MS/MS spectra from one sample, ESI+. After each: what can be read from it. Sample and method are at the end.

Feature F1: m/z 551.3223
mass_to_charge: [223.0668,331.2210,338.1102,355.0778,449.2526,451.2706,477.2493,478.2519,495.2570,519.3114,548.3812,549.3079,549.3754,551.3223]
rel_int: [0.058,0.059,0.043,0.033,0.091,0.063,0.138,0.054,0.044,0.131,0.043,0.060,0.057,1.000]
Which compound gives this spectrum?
Best ion formula, uncertain: C28H48NaO9+. Another ion of the same compound would help confirm this. tR 8.4 min.

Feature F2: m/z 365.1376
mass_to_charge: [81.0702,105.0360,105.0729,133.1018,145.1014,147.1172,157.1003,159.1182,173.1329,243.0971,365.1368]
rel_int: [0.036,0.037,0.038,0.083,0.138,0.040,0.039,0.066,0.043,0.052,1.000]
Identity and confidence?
Best ion formula, uncertain: C20H22NaO5+. This scan alone may not settle the call. Confidence 0.80. tR 8.8 min.
Peak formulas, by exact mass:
  m/z 81.0702 C6H9+
  m/z 133.1018 C10H13+
  m/z 145.1014 C11H13+
  m/z 147.1172 C11H15+
  m/z 159.1182 C12H15+
  m/z 173.1329 C13H17+ (C7H5NaO5 lost)
  m/z 365.1368 precursor

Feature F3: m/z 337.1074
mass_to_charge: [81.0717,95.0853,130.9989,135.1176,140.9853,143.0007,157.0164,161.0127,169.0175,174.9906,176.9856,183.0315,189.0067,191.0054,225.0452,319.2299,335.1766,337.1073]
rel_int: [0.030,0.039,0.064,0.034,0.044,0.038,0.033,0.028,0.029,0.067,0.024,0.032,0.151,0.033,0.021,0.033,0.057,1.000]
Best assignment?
Best ion formula, uncertain: C18H18NaO5+. This scan alone may not settle the call. tR 8.1 min.

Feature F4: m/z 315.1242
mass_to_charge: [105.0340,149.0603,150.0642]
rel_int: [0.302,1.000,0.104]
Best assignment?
[M+H]+ of C18H18O5; probably Diethylene glycol dibenzoate, O=C(OCCOCCOC(=O)c1ccccc1)c1ccccc1 or a near isomer. Confidence 0.89. tR 8.7 min.
Peak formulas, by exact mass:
  m/z 105.0340 C7H5O+
  m/z 149.0603 C9H9O2+ (C9H10O3 lost)
Candidates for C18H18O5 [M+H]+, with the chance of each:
  Diethylene glycol dibenzoate, O=C(OCCOCCOC(=O)c1ccccc1)c1ccccc1 (0.42)
  not listed (0.58)

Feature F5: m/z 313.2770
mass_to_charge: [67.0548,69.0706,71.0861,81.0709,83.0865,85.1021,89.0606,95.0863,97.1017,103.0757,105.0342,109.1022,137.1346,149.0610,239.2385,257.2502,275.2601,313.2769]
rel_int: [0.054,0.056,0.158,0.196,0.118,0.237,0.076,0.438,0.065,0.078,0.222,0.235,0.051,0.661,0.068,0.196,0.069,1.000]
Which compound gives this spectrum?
Ion formula C19H37O3+; adduct and structure open. This scan alone may not settle the call. Confidence 0.91. tR 7.8 min.
Peak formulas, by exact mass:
  m/z 67.0548 C5H7+
  m/z 69.0706 C5H9+
  m/z 71.0861 C5H11+
  m/z 81.0709 C6H9+
  m/z 83.0865 C6H11+
  m/z 85.1021 C6H13+
  m/z 95.0863 C7H11+
  m/z 97.1017 C7H13+
  m/z 103.0757 C5H11O2+
  m/z 109.1022 C8H13+
  m/z 137.1346 C10H17+ (C9H20O3 lost)
  m/z 239.2385 C16H31O+ (C3H6O2 lost)
  m/z 257.2502 C16H33O2+ (C3H4O lost)
  m/z 275.2601 C16H35O3+ (C3H2 lost)
  m/z 313.2769 precursor

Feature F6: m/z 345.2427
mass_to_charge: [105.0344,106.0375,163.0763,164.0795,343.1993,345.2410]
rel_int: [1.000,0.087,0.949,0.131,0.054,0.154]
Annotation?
Best ion formula, uncertain: C20H34NaO3+. Another ion of the same compound would help confirm this. Confidence 0.89. tR 8.0 min.
Peak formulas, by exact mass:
  m/z 105.0344 C7H5O+
  m/z 163.0763 C10H11O2+ (C10H23NaO lost)
  m/z 345.2410 precursor

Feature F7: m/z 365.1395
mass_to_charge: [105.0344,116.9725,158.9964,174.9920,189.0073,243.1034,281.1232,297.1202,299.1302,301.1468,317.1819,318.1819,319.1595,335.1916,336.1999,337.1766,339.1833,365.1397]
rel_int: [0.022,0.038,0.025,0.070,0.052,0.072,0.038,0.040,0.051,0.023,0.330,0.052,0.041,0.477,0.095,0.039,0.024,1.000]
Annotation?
Best ion formula, uncertain: C20H22NaO5+. This scan alone may not settle the call. tR 7.7 min.

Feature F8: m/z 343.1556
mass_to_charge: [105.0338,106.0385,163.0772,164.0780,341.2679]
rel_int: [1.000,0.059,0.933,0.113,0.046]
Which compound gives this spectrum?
[M+H]+ of C20H22O5; best candidate, uncertain: Di(propylene glycol) dibenzoate, CC(COCC(C)OC(=O)c1ccccc1)OC(=O)c1ccccc1. Confidence 0.61. tR 8.6 min.
Peak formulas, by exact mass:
  m/z 105.0338 C7H5O+
  m/z 163.0772 C10H11O2+ (C10H12O3 lost)
Candidates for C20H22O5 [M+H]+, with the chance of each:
  Di(propylene glycol) dibenzoate, CC(COCC(C)OC(=O)c1ccccc1)OC(=O)c1ccccc1 (0.61)
  2-(2-benzoyloxypropoxy)propyl benzoate, CC(COC(=O)c1ccccc1)OCC(C)OC(=O)c1ccccc1 (0.11)
  3-(3-benzoyloxypropoxy)propyl benzoate, O=C(OCCCOCCCOC(=O)c1ccccc1)c1ccccc1 (0.10)
  2-(1-benzoyloxypropan-2-yloxy)propyl benzoate, CC(COC(=O)c1ccccc1)OC(C)COC(=O)c1ccccc1 (0.09)
  not listed (0.09)

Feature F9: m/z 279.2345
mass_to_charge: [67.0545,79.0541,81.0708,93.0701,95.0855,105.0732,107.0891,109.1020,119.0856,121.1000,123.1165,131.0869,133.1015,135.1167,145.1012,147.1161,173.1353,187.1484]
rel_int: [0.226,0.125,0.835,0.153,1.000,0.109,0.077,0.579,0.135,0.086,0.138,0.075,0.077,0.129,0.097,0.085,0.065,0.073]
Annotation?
Probably FA 18:3, C18H30O2, as [M+H]+. Confidence 0.81. tR 7.7 min.
Peak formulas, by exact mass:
  m/z 67.0545 C5H7+
  m/z 79.0541 C6H7+
  m/z 81.0708 C6H9+ (C12H22O2 lost)
  m/z 93.0701 C7H9+ (C11H22O2 lost)
  m/z 95.0855 C7H11+ (C11H20O2 lost)
  m/z 109.1020 C8H13+ (C10H18O2 lost)
  m/z 119.0856 C9H11+ (C9H20O2 lost)
  m/z 123.1165 C9H15+ (C9H16O2 lost)
  m/z 131.0869 C10H11+ (C8H20O2 lost)
  m/z 133.1015 C10H13+ (C8H18O2 lost)
  m/z 135.1167 C10H15+ (C8H16O2 lost)
  m/z 145.1012 C11H13+ (C7H18O2 lost)
  m/z 147.1161 C11H15+ (C7H16O2 lost)

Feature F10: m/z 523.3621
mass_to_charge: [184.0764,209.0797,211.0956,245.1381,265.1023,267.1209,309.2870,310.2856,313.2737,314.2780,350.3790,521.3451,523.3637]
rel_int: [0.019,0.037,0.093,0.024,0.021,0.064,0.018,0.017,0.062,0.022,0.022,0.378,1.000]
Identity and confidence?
Ion formula C28H52NaO7+; adduct and structure open. tR 8.6 min.

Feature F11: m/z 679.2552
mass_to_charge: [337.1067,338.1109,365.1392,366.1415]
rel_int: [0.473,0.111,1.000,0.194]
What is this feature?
Formula candidates: C40H39O10+ (score 0.13, explains 95%). tR 8.2 min.

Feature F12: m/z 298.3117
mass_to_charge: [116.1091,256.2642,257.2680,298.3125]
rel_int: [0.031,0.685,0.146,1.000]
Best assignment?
Likely formula C19H39NO ([M+H]+, ion C19H40NO+). Confidence 0.99. tR 8.7 min.
Peak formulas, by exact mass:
  m/z 256.2642 C16H34NO+ (C3H6 lost)
  m/z 298.3125 precursor
Candidates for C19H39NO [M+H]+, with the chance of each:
  Hexadecanoic acid propylamide, CCCCCCCCCCCCCCCC(=O)NCCC (0.15)
  Palmitoylisopropylamide, CCCCCCCCCCCCCCCC(=O)NC(C)C (0.09)
  not listed (0.76)

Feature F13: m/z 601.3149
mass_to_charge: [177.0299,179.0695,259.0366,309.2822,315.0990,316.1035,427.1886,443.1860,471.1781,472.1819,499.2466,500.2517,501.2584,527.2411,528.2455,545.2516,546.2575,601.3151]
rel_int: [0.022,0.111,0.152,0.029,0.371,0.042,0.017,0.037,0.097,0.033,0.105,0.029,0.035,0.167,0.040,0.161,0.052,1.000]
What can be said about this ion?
Likely formula C28H51O10P ([M+Na]+, ion C28H51NaO10P+). Confidence 0.85. tR 8.2 min.
Peak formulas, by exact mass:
  m/z 177.0299 C4H11NaO4P+
  m/z 309.2822 C20H37O2+
  m/z 427.1886 C19H33NaO7P+ (C9H18O3 lost)
  m/z 443.1860 C19H33NaO8P+ (C9H18O2 lost)
  m/z 471.1781 C20H33NaO9P+ (C8H18O lost)
  m/z 501.2584 C23H43NaO8P+ (C5H8O2 lost)
  m/z 527.2411 C24H41NaO9P+ (C4H10O lost)
  m/z 545.2516 C24H43NaO10P+ (C4H8 lost)
  m/z 601.3151 precursor

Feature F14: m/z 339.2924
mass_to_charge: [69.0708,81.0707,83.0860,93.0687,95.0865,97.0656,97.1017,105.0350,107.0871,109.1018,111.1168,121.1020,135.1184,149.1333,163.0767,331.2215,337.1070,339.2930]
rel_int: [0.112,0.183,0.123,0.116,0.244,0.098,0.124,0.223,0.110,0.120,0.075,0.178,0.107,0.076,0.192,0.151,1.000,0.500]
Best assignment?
Ion formula C21H39O3+; adduct and structure open. This scan alone may not settle the call. Confidence 0.94. tR 8.0 min.
Peak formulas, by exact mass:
  m/z 69.0708 C5H9+
  m/z 81.0707 C6H9+
  m/z 83.0860 C6H11+
  m/z 95.0865 C7H11+
  m/z 97.0656 C6H9O+
  m/z 97.1017 C7H13+
  m/z 105.0350 C7H5O+
  m/z 107.0871 C8H11+
  m/z 109.1018 C8H13+
  m/z 111.1168 C8H15+
  m/z 121.1020 C9H13+
  m/z 135.1184 C10H15+
  m/z 149.1333 C11H17+ (C10H22O3 lost)
  m/z 339.2930 precursor

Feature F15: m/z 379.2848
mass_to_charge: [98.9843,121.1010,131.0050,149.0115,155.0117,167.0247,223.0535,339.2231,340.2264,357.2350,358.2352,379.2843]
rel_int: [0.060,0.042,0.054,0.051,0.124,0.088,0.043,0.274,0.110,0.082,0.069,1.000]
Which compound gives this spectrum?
Best ion formula, uncertain: C23H39O4+. This scan alone may not settle the call. tR 8.1 min.

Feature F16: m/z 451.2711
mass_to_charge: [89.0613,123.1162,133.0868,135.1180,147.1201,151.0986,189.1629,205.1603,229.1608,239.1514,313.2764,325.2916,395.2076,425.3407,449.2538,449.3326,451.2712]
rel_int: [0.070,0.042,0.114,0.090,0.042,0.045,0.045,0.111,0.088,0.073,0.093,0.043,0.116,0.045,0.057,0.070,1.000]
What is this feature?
Best ion formula, uncertain: C23H40NaO7+. Another ion of the same compound would help confirm this. Confidence 0.68. tR 7.9 min.
Peak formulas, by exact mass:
  m/z 89.0613 C4H9O2+
  m/z 133.0868 C6H13O3+
  m/z 135.1180 C10H15+
  m/z 151.0986 C6H15O4+
  m/z 205.1603 C14H21O+
  m/z 229.1608 C16H21O+
  m/z 239.1514 C10H23O6+
  m/z 313.2764 C19H37O3+ (C4H3NaO4 lost)
  m/z 395.2076 C19H32NaO7+ (C4H8 lost)
  m/z 451.2712 precursor

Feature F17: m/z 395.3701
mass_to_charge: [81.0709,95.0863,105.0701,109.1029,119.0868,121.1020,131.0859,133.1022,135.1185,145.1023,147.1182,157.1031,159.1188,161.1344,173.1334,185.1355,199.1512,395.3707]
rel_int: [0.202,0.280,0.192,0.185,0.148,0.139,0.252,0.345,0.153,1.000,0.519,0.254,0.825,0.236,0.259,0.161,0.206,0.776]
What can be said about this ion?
Likely formula C29H50O2 ([M+H-2H2O]+, ion C29H47+). Confidence 0.90. tR 7.8 min.
Peak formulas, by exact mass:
  m/z 81.0709 C6H9+
  m/z 95.0863 C7H11+
  m/z 105.0701 C8H9+
  m/z 109.1029 C8H13+
  m/z 119.0868 C9H11+
  m/z 121.1020 C9H13+
  m/z 131.0859 C10H11+
  m/z 133.1022 C10H13+
  m/z 135.1185 C10H15+
  m/z 145.1023 C11H13+
  m/z 147.1182 C11H15+
  m/z 157.1031 C12H13+
  m/z 159.1188 C12H15+
  m/z 161.1344 C12H17+
  m/z 173.1334 C13H17+
  m/z 395.3707 precursor

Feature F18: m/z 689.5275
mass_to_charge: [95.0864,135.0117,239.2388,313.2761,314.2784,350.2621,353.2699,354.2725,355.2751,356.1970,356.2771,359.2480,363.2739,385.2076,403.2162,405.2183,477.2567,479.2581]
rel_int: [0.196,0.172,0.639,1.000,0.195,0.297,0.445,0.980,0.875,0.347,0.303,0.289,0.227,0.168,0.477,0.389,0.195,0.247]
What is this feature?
Fragments with one fitting formula: 95.0864 C7H11+. tR 8.0 min.

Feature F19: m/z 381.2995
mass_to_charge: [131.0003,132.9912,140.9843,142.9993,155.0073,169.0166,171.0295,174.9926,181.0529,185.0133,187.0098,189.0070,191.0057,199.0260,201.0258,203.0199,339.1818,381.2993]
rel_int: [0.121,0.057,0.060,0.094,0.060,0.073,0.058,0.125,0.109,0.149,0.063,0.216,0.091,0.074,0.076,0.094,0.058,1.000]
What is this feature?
Ion formula C21H42NaO4+; adduct and structure open. Another ion of the same compound would help confirm this. tR 8.5 min.

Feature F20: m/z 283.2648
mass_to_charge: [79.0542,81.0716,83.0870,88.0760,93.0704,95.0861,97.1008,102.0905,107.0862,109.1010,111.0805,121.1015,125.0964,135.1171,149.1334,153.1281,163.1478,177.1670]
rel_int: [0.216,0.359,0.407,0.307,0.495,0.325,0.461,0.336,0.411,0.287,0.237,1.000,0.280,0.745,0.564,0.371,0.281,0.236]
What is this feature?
Likely formula C18H34O2 ([M+H]+, ion C18H35O2+). Confidence 0.84. tR 8.5 min.
Peak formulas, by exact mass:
  m/z 79.0542 C6H7+
  m/z 81.0716 C6H9+
  m/z 83.0870 C6H11+
  m/z 93.0704 C7H9+ (C11H26O2 lost)
  m/z 95.0861 C7H11+ (C11H24O2 lost)
  m/z 97.1008 C7H13+ (C11H22O2 lost)
  m/z 107.0862 C8H11+ (C10H24O2 lost)
  m/z 109.1010 C8H13+ (C10H22O2 lost)
  m/z 111.0805 C7H11O+ (C11H24O lost)
  m/z 121.1015 C9H13+ (C9H22O2 lost)
  m/z 125.0964 C8H13O+ (C10H22O lost)
  m/z 135.1171 C10H15+ (C8H20O2 lost)
  m/z 149.1334 C11H17+ (C7H18O2 lost)
  m/z 153.1281 C10H17O+ (C8H18O lost)

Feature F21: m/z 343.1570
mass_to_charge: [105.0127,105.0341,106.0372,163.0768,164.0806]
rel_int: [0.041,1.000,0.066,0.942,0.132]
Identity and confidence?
[M+H]+ of C20H22O5; best candidate, uncertain: Di(propylene glycol) dibenzoate, CC(COCC(C)OC(=O)c1ccccc1)OC(=O)c1ccccc1. Confidence 0.61. tR 8.2 min.
Peak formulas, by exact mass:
  m/z 105.0341 C7H5O+
  m/z 163.0768 C10H11O2+ (C10H12O3 lost)
Candidates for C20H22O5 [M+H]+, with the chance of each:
  Di(propylene glycol) dibenzoate, CC(COCC(C)OC(=O)c1ccccc1)OC(=O)c1ccccc1 (0.61)
  2-(2-benzoyloxypropoxy)propyl benzoate, CC(COC(=O)c1ccccc1)OCC(C)OC(=O)c1ccccc1 (0.11)
  3-(3-benzoyloxypropoxy)propyl benzoate, O=C(OCCCOCCCOC(=O)c1ccccc1)c1ccccc1 (0.10)
  2-(1-benzoyloxypropan-2-yloxy)propyl benzoate, CC(COC(=O)c1ccccc1)OC(C)COC(=O)c1ccccc1 (0.09)
  not listed (0.09)

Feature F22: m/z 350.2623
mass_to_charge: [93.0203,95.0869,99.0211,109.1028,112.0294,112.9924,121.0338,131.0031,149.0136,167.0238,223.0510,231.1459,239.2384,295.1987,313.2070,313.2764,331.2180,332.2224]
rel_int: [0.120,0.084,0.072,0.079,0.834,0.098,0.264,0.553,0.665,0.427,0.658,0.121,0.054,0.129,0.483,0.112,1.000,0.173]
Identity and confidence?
Fragments with one fitting formula: 109.1028 C8H13+, 95.0869 C7H11+. tR 7.8 min.

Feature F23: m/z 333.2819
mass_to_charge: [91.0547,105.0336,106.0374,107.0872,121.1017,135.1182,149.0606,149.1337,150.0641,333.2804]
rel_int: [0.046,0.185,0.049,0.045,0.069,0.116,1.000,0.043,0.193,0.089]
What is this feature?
Formula candidates: C22H37O2+ (score 0.74, explains 78%). The first would be C22H36O2 as [M+H]+. Under C22H37O2+: peaks explained: 149.1337 C11H17+, 149.0606 C9H9O2+, 135.1182 C10H15+, 121.1017 C9H13+, 107.0872 C8H11+, 105.0336 C7H5O+, 91.0547 C7H7+. tR 8.5 min.

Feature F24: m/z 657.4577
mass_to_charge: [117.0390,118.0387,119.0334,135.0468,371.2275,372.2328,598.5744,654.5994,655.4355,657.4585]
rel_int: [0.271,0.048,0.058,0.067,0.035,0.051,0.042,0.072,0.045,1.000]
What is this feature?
Ion formula C34H66NaO10+; adduct and structure open. This scan alone may not settle the call. tR 8.5 min.

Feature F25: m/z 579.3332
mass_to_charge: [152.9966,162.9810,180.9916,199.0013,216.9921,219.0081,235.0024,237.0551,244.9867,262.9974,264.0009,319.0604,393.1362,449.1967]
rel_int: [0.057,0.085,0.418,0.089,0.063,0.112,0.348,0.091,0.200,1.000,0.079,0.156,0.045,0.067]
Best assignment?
Best ion formula, uncertain: C28H52O10P+. Confidence 0.67. tR 8.3 min.
Peak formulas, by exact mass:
  m/z 152.9966 C3H6O5P+
  m/z 162.9810 C4H4O5P+
  m/z 180.9916 C4H6O6P+
  m/z 199.0013 C4H8O7P+
  m/z 216.9921 C7H6O6P+
  m/z 244.9867 C8H6O7P+
  m/z 393.1362 C16H26O9P+ (C12H26O lost)
  m/z 449.1967 C20H34O9P+ (C8H18O lost)

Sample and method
Sample origin: Homo sapiens
MS platform: maXis
Preparation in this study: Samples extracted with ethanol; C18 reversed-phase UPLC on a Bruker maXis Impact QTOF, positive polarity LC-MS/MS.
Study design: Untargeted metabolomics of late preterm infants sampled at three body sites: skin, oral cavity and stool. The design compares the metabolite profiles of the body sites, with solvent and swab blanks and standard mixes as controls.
This injection: method: C18 RP-UPLC maXis Impact positive mode; material: feces; clinical group: healthy late preterm infant
Repository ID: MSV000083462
